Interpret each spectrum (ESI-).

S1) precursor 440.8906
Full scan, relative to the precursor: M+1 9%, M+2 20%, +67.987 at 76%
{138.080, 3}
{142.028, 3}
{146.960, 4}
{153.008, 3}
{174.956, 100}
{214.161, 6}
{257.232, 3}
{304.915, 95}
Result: Reads as inorganic or metal-containing ion. This scan alone may not settle the call. Elutes at 288 s. Collision energy 25.

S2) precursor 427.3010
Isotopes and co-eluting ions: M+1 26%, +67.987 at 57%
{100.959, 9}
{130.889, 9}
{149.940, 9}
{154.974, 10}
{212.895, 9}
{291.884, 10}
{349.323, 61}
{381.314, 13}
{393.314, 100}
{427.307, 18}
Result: Tentative composition C23H43N2O3S-. Likely class: Carboxylic acids and derivatives. Elutes at 288 s. Collision energy 25.
Annotated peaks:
  m/z 349.323 C22H41N2O-
  m/z 381.314 C22H41N2O3-
  m/z 393.314 C23H41N2O3-
Ranked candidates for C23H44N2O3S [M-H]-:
  CCCCCCCCC=CCCCCCCCCNC(CS)C(=O)NCC(=O)O (in silico) (0.06)
  CCCCCCCCC=CCCCCCCCCNCC(=O)NC(CS)C(=O)O (in silico) (0.04)
  not listed (0.90)

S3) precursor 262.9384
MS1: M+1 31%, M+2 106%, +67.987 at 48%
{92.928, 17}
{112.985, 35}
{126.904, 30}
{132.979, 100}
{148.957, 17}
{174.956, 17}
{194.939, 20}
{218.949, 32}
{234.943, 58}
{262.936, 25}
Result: Reads as inorganic or metal-containing ion. Elutes at 288 s. Collision energy 25.

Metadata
Species: Homo sapiens
MS platform: ABI Sciex 6600 TripleTOF
Preparation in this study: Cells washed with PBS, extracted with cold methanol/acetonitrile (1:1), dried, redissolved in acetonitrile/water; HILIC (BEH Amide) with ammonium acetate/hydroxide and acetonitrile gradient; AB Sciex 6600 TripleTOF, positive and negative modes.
Genotype: circLARP2 knockout
Material: Cultured cells
Strain: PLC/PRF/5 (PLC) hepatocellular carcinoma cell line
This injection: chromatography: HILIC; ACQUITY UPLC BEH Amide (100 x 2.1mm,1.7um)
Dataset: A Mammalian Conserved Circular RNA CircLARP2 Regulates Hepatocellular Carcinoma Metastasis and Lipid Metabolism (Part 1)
